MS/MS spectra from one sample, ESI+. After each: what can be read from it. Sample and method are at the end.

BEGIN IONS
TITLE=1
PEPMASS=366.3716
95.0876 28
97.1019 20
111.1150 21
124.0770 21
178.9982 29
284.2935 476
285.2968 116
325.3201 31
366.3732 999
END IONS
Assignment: [M+H]+ of C24H47NO; probably N-cyclohexyloctadecanamide, CCCCCCCCCCCCCCCCCC(=O)NC1CCCCC1 or a near isomer. A better scan would help confirm this. tR 8.7 min.
Chance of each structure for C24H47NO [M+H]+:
N-cyclohexyloctadecanamide, CCCCCCCCCCCCCCCCCC(=O)NC1CCCCC1 (0.73)
none of these (0.27)

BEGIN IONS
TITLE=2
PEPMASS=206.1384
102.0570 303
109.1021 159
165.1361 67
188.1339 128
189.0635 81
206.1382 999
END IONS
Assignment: Tentative composition C9H20NO4+. A better scan would help confirm this. tR 8.8 min.

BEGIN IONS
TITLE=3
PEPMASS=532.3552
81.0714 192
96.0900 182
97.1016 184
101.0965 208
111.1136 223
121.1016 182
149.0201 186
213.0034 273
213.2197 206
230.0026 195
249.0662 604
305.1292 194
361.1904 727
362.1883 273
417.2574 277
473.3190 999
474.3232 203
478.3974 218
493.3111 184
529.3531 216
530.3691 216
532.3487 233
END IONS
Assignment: By mass alone: 121.1016 C9H13+, 101.0965 C6H13O+, 97.1016 C7H13+. tR 8.3 min.

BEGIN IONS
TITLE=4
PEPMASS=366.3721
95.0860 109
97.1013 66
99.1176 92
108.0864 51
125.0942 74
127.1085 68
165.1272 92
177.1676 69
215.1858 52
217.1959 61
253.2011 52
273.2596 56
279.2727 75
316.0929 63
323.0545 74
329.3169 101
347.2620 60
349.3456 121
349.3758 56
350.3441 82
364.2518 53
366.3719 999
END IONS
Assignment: Mass differences fit NH3 to 349.3456. Tentative composition C24H48NO+. A better scan would help confirm this. tR 8.8 min.

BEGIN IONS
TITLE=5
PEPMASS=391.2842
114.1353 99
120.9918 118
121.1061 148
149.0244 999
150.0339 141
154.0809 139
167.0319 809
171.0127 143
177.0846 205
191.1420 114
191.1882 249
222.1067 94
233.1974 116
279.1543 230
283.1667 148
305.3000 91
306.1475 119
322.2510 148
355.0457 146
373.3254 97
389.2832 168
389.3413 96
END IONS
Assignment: Likely formula C24H38O4 ([M+H]+, ion C24H39O4+). Much of the strong signal is not assigned to this ion. tR 8.2 min.

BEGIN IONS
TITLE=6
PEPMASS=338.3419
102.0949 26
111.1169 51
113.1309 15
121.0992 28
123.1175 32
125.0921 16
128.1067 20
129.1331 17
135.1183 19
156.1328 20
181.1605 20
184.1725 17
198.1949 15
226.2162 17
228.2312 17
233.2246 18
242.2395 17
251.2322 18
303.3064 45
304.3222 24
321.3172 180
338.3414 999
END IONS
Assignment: Assigned ions: 321.3172 C22H41O+, 303.3064 C22H39+, 111.1169 C8H15+. Likely formula C22H43NO ([M+H]+, ion C22H44NO+). tR 8.7 min.

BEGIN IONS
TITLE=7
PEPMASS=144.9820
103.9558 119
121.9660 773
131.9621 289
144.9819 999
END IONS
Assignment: Likely inorganic or metal-containing ion. tR 8.7 min.

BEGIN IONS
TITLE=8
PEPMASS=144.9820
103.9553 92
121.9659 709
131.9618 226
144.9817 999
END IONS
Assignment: Likely inorganic or metal-containing ion. tR 8.7 min.

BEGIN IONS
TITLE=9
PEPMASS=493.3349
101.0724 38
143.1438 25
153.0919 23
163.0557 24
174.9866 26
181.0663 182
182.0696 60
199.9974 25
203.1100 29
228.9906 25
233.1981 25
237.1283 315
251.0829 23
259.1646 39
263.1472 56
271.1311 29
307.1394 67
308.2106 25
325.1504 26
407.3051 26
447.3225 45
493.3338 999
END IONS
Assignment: By mass alone: 153.0919 C9H13O2+, 143.1438 C9H19O+. tR 8.6 min.

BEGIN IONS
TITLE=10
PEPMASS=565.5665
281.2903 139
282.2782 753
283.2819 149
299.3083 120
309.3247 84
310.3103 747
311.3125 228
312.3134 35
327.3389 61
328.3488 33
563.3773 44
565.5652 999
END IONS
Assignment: [M+H]+ of C36H72N2O2; probably N-[2-(hexadecanoylamino)ethyl]octadecanamide, CCCCCCCCCCCCCCCCCC(=O)NCCNC(=O)CCCCCCCCCCCCCCC or a near isomer. Likely class: Fatty Acyls. A better scan would help confirm this. tR 8.5 min.
Chance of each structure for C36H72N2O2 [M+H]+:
N-[2-(hexadecanoylamino)ethyl]octadecanamide, CCCCCCCCCCCCCCCCCC(=O)NCCNC(=O)CCCCCCCCCCCCCCC (0.74)
none of these (0.26)

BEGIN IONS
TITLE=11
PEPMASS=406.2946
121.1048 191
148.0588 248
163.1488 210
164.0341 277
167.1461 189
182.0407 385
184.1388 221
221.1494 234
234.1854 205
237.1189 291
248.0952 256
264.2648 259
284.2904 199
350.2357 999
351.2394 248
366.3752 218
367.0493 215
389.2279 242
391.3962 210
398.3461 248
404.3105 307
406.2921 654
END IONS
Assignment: By mass alone: 163.1488 C12H19+. tR 8.6 min.

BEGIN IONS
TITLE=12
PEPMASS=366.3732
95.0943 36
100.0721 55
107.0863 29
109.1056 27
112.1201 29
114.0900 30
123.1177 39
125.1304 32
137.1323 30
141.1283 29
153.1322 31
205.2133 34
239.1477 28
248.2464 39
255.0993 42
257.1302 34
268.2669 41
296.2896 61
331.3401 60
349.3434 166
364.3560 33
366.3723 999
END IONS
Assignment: Fragment formulas: 137.1323 C10H17+, 123.1177 C9H15+. Tentative composition C24H48NO+. tR 8.7 min.

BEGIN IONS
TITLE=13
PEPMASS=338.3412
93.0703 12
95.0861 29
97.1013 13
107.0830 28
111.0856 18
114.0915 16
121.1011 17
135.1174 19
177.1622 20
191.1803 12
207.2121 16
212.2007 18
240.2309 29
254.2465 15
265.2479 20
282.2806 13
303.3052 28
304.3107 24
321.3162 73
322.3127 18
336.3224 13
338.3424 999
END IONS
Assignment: Assigned ions: 321.3162 C22H41O+, 303.3052 C22H39+, 240.2309 C15H30NO+, 212.2007 C13H26NO+, 135.1174 C10H15+, 95.0861 C7H11+. A weak lead: FA 22:1 amide, C22H43NO, [M+H]+. tR 8.8 min.

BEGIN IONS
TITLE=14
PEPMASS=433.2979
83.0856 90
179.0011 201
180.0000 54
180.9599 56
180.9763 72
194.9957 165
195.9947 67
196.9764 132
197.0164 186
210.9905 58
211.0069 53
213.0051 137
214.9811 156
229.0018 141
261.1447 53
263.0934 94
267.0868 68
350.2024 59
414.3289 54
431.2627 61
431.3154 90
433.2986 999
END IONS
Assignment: By mass alone: 83.0856 C6H11+. tR 8.6 min.

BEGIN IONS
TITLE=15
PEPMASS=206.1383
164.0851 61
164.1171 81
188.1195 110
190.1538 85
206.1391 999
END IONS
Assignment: Tentative composition C9H20NO4+. A better scan would help confirm this. tR 8.5 min.

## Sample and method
Source: Homo sapiens
MS platform: maXis
Preparation in this study: Saliva extracted with methanol-water (4:1); reverse-phase C18 LC-MS/MS, positive electrospray ionisation, maXis QTOF; features processed with MZmine2 and GNPS.
Study design: Saliva from children with severe dental caries and caries-free children was profiled by untargeted LC-MS/MS to check whether small-molecule profiles differ with oral health status. The results were compared with biosynthetic gene clusters predicted from oral metagenomes.
Sample metadata: extract: methanol-water (4:1); dentition stage: Mixed; material: saliva; clinical group: severe dental caries; method: C18 reverse phase, ESI positive, maXis
Study: Children Saliva
Keywords: Saliva Childhood Caries Health
Accession: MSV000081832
